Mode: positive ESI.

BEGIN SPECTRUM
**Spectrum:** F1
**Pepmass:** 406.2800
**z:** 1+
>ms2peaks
(61.9490,55)  (85.1022,76) [C6H13+]
(96.9648,190)  (111.0626,61)
(129.0187,583) [C5H5O4+]  (149.9012,57)
(157.0139,116) [C6H5O5+]  (185.0813,999) [C9H13O4+]
(210.7610,56)  (212.1188,210)
(245.1389,87) [C12H21O5+ (C8H19NO2 lost)]  (259.1553,61) [C13H23O5+ (C7H17NO2 lost)]
(274.0572,57)
END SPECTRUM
Tentatively CCCCCCOC(=O)C(O)(CC(=O)OCCCC)CC(=O)OCCCC or a related isomer (C20H36O7, [M+NH4]+). Class: Carboxylic acids and derivatives. Confidence 0.52. RT = 596 s Energy setting: 27.5.
Candidates for C20H36O7 [M+NH4]+, with the chance of each: CCCCCCOC(=O)C(O)(CC(=O)OCCCC)CC(=O)OCCCC 0.41; CCCCCCOC(=O)CC(O)(CC(=O)OCCCC)C(=O)OCCCC (in silico) 0.07; something else 0.52

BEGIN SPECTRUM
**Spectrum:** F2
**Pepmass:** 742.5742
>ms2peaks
(86.0971,73) [C5H12N+]  (184.0738,999) [C5H15NO4P+]
END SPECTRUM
C42H81NO7P+; most likely C42H80NO7P as [M+H]+. No structure assigned. Class: Glycerophospholipids. Confidence 0.84. RT = 602 s Energy setting: 27.5.

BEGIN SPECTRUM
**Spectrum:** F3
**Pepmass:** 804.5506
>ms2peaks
(69.0542,42)  (71.0738,30)
(71.0863,30)  (81.0706,32)
(86.0971,451) [C5H12N+]  (95.0862,42) [C7H11+]
(146.9821,863) [C2H5NaO4P+]  (184.0738,36)
(207.0397,45) [C5H13NaO5P+]  (313.2742,130) [C19H37O3+]
(489.2381,56) [C25H39NaO6P+]  (599.5047,96)
(621.4867,999)  (745.4786,107) [C41H71NaO8P+ (C3H9N lost)]
END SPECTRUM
Tentatively the lipid PC 36:4 (C44H80NO8P, [M+Na]+). Confidence 0.58. RT = 604 s Energy setting: 27.5.

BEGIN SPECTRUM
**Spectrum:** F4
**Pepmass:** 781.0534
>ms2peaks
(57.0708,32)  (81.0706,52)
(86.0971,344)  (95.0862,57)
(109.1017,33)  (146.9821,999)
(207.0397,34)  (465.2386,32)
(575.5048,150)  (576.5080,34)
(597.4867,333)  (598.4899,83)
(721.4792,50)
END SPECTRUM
Fragments with one fitting formula: 95.0862 C7H11+, 86.0971 C5H12N+, 81.0706 C6H9+. No formula scored well. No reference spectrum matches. RT = 599 s Energy setting: 27.5.

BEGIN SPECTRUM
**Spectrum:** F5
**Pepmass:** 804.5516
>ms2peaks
(69.0541,41)  (71.0738,31)
(71.0864,33)  (81.0706,32)
(86.0971,416) [C5H12N+]  (95.0862,38)
(96.9630,44)  (146.9821,813) [C2H5NaO4P+]
(184.0739,112)  (207.0398,46) [C5H13NaO5P+]
(313.2744,106) [C19H37O3+]  (489.2384,45) [C25H39NaO6P+]
(599.5054,94) [C39H67O4+]  (621.4867,999)
(745.4792,97) [C41H71NaO8P+ (C3H9N lost)]
END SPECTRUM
Tentatively the lipid PC 36:4 (C44H80NO8P, [M+Na]+). Confidence 0.58. RT = 615 s Energy setting: 27.5.

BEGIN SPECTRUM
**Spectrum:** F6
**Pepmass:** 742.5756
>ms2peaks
(57.0708,49) [C4H9+]  (67.0551,107) [C5H7+]
(69.0707,81) [C5H9+]  (71.0863,34)
(81.0707,154) [C6H9+]  (83.0863,84) [C6H11+]
(86.0972,103) [C5H12N+]  (93.0706,38)
(95.0862,161) [C7H11+]  (97.1018,53) [C7H13+]
(107.0861,33)  (109.1017,96) [C8H13+]
(121.1017,60) [C9H13+]  (123.1173,61) [C9H15+]
(135.1172,49) [C10H15+]  (146.9821,137)
(184.0739,999) [C5H15NO4P+]  (265.2532,48) [C18H33O+]
(313.2744,32)  (314.2777,35)
(537.4895,31)  (559.4714,39)
(601.5202,377) [C39H69O4+ (C3H12NO3P lost)]
END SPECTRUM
C42H81NO7P+; most likely C42H80NO7P as [M+H]+. No structure assigned. Class: Glycerophospholipids. Confidence 0.79. The spectrum may be mixed. RT = 612 s Energy setting: 27.5.

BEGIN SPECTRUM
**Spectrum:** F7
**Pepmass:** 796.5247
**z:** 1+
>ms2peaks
(71.0738,37)  (86.0972,572) [C5H12N+]
(146.9821,131)  (162.9561,999) [C2H5KO4P+]
(184.0738,526)  (523.4731,32)
(545.4544,51)  (575.5048,64) [C37H67O4+]
(737.4535,120) [C39H71KO8P+ (C3H9N lost)]
END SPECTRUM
Probably PC 34:2, C42H80NO8P, as [M+K]+. This ion alone may not settle the call. Confidence 0.88. RT = 598 s Energy setting: 27.5.

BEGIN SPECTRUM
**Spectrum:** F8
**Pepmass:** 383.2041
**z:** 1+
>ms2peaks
(57.0707,9) [C4H9+ (*CCCC)]  (67.0551,6)
(71.0864,20) [C5H11+]  (81.0705,11) [C6H9+]
(85.1019,8) [C6H13+]  (95.0862,14) [C7H11+]
(96.9640,10)  (97.1019,6)
(109.1017,5)  (151.0005,6)
(155.1433,7) [C10H19O+]  (207.0633,9) [C9H12NaO4+ (C9H20O3 lost)]
(225.0740,9) [C9H14NaO5+ (C9H18O2 lost)]  (253.0691,6)
(267.1210,73) [C12H20NaO5+ (C6H12O2 lost)]  (271.0797,9) [C10H16NaO7+ (C8H16 lost)]
(281.1366,51) [C13H22NaO5+ (C5H10O2 lost)]  (327.1420,165) [C14H24NaO7+ (C4H8 lost)]
(383.2049,999) [C18H32NaO7+ precursor]
END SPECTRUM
[M+Na]+ of C18H32O7, probably Tributyl citrate, CCCCOC(=O)CC(O)(CC(=O)OCCCC)C(=O)OCCCC. Class: Carboxylic acids and derivatives. Confidence 0.89. RT = 593 s Energy setting: 27.5.
Candidates for C18H32O7 [M+Na]+, with the chance of each: Tributyl citrate, CCCCOC(=O)CC(O)(CC(=O)OCCCC)C(=O)OCCCC 0.89; tris(2-methylpropyl) 2-hydroxypropane-1,2,3-tricarboxylate, CC(C)COC(=O)CC(O)(CC(=O)OCC(C)C)C(=O)OCC(C)C 0.06; something else 0.05

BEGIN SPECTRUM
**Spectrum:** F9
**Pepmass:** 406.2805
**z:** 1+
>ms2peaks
(77.0832,66)  (96.9638,630)
(129.0187,708) [C5H5O4+]  (157.0135,104) [C6H5O5+]
(172.0550,68)  (185.0813,999) [C9H13O4+]
(210.0936,66)  (212.1187,201)
(218.9465,67)  (226.8637,66)
(238.8986,67)  (245.1388,173) [C12H21O5+ (C8H19NO2 lost)]
END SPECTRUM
Tentatively CCCCCCOC(=O)C(O)(CC(=O)OCCCC)CC(=O)OCCCC or a related isomer (C20H36O7, [M+NH4]+). Class: Carboxylic acids and derivatives. Confidence 0.52. RT = 617 s Energy setting: 27.5.
Candidates for C20H36O7 [M+NH4]+, with the chance of each: CCCCCCOC(=O)C(O)(CC(=O)OCCCC)CC(=O)OCCCC 0.41; CCCCCCOC(=O)CC(O)(CC(=O)OCCCC)C(=O)OCCCC (in silico) 0.07; something else 0.52

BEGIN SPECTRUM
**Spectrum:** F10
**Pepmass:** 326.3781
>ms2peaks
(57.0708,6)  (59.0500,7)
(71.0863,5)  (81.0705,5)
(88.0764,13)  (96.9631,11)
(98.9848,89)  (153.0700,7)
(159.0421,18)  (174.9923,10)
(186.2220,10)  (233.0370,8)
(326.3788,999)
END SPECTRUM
Best ion formula, uncertain: C22H48N+. RT = 597 s Energy setting: 27.5.

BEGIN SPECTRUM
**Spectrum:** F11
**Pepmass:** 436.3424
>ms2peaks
(57.0707,147) [C4H9+]  (71.0863,382) [C5H11+]
(89.0603,88)  (96.9640,150)
(133.0862,74)  (149.0237,999) [C8H5O3+]
(164.9210,180)  (167.0342,221) [C8H7O4+]
(191.0708,163) [C11H11O3+]  (209.0815,119) [C11H13O4+]
(232.9082,239)  (276.0654,46)
(300.8971,48)  (315.9684,42)
(331.7473,42)
END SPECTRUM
Tentatively Diisononyl phthalate, CC(C)CCCCCCOC(=O)c1ccccc1C(=O)OCCCCCCC(C)C or a related isomer (C26H42O4, [M+NH4]+). Class: Benzene and substituted derivatives. Confidence 0.68. RT = 612 s Energy setting: 27.5.
Candidates for C26H42O4 [M+NH4]+, with the chance of each: Diisononyl phthalate, CC(C)CCCCCCOC(=O)c1ccccc1C(=O)OCCCCCCC(C)C 0.27; 3-O-pentadecyl 1-O-propyl benzene-1,3-dicarboxylate, CCCCCCCCCCCCCCCOC(=O)c1cccc(C(=O)OCCC)c1 0.03; Dinonyl phthalate, CCCCCCCCCOC(=O)c1ccccc1C(=O)OCCCCCCCCC 0.03; Octyl decyl phthalate, CCCCCCCCCCOC(=O)c1ccccc1C(=O)OCCCCCCCC 0.03; something else 0.64

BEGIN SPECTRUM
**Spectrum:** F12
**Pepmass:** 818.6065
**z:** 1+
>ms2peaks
(86.0972,94) [C5H12N+]  (146.9822,66)
(184.0739,999) [C5H15NO4P+]  (635.5024,68) [C35H72O7P+ (C13H13N lost)]
END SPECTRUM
C48H85NO7P+; most likely C48H84NO7P as [M+H]+. No structure assigned. Class: Glycerophospholipids. Confidence 0.88. RT = 615 s Energy setting: 27.5.

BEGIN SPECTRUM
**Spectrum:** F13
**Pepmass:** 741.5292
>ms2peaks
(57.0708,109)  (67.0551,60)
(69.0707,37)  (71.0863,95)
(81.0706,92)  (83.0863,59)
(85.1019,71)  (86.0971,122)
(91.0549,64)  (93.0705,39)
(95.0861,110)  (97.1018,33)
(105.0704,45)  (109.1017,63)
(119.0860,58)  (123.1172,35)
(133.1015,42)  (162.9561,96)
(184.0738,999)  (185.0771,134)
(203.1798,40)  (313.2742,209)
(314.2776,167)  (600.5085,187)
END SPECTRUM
Composition C41H75NO8P+; not identified further. Class: Glycerophospholipids. The selected precursor is its M+1 isotope peak. Confidence 0.98. RT = 602 s Energy setting: 27.5.

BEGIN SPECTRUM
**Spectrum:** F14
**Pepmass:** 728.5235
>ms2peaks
(86.0971,167) [C5H12N+]  (89.0604,63)
(133.0862,71)  (135.1172,102) [C10H15+]
(146.9821,296) [C2H5NaO4P+]  (184.0738,999)
(523.4735,70) [C33H63O4+]  (545.4550,90) [C33H62NaO4+ (C5H14NO4P lost)]
(545.5027,47)
END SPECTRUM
Best ion formula, uncertain: C38H76NNaO8P+. Class: Glycerophospholipids. This scan alone may not settle the call. Confidence 0.82. RT = 605 s Energy setting: 27.5.

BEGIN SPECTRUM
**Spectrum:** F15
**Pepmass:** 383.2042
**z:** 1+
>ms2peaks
(57.0707,10) [C4H9+ (*CCCC)]  (71.0863,13) [C5H11+]
(81.0706,14) [C6H9+]  (85.1019,11) [C6H13+]
(95.0861,9) [C7H11+]  (96.9621,17)
(96.9657,16)  (155.1432,7)
(207.0630,12) [C9H12NaO4+ (C9H20O3 lost)]  (225.0733,9) [C9H14NaO5+ (C9H18O2 lost)]
(267.1208,64) [C12H20NaO5+ (C6H12O2 lost)]  (271.0801,7)
(281.1367,44) [C13H22NaO5+ (C5H10O2 lost)]  (327.1420,184) [C14H24NaO7+ (C4H8 lost)]
(383.2049,999) [C18H32NaO7+ precursor]
END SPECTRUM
[M+Na]+ of C18H32O7, probably Tributyl citrate, CCCCOC(=O)CC(O)(CC(=O)OCCCC)C(=O)OCCCC. Class: Carboxylic acids and derivatives. Confidence 0.89. RT = 604 s Energy setting: 27.5.
Candidates for C18H32O7 [M+Na]+, with the chance of each: Tributyl citrate, CCCCOC(=O)CC(O)(CC(=O)OCCCC)C(=O)OCCCC 0.89; tris(2-methylpropyl) 2-hydroxypropane-1,2,3-tricarboxylate, CC(C)COC(=O)CC(O)(CC(=O)OCC(C)C)C(=O)OCC(C)C 0.06; something else 0.05

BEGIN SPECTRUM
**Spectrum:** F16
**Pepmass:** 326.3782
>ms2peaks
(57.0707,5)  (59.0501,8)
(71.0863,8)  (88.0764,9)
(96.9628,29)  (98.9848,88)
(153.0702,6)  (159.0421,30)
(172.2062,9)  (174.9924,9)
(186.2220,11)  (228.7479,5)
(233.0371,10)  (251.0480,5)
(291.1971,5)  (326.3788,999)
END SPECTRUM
Best ion formula, uncertain: C22H48N+. RT = 612 s Energy setting: 27.5.

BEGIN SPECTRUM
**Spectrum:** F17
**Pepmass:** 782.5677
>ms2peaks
(86.0971,91) [C5H12N+]  (146.9821,102) [C2H5NaO4P+]
(184.0738,999)  (599.4933,42)
END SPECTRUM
Best ion formula, uncertain: C42H82NNaO8P+. Class: Glycerophospholipids. Confidence 0.64. RT = 603 s Energy setting: 27.5.

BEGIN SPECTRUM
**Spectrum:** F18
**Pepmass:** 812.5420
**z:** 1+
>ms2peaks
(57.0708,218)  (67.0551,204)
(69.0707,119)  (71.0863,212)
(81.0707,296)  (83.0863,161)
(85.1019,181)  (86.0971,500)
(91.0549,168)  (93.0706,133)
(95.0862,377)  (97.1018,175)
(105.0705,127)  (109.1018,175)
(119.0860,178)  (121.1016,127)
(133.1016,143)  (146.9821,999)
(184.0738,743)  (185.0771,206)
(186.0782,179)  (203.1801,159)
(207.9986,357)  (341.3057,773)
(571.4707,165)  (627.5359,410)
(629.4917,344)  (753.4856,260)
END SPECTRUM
Fragments with one fitting formula: 133.1016 C10H13+, 121.1016 C9H13+, 119.0860 C9H11+, 109.1018 C8H13+, 105.0705 C8H9+, 97.1018 C7H13+, 95.0862 C7H11+, 93.0706 C7H9+, 91.0549 C7H7+, 86.0971 C5H12N+, 85.1019 C6H13+, 83.0863 C6H11+, 81.0707 C6H9+. Commonly read as 91.0549 (benzyl or tropylium), though other structures fit. No formula scored well. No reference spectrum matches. RT = 597 s Energy setting: 27.5.

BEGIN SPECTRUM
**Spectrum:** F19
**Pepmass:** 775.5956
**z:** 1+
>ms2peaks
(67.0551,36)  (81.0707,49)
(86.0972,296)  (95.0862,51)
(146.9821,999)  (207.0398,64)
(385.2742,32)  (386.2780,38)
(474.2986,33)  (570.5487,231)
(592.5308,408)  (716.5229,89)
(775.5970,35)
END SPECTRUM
Best ion formula, uncertain: C42H84N2O8P+. This ion alone may not settle the call. Some main peaks are unassigned, so the spectrum may be mixed. RT = 617 s Energy setting: 27.5.

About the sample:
Sample origin: Homo sapiens
Mass spectrometer: Thermo Q Exactive Orbitrap
This injection: material: adipose tissue; clinical group: healthy; extract: acetonitrile phase (polar lipids); extraction phase: ACN; chromatography: Reversed phase; Thermo Accucore C18 (150 x 2.1mm,2.6um); sample source: Abdominal WAT
Title: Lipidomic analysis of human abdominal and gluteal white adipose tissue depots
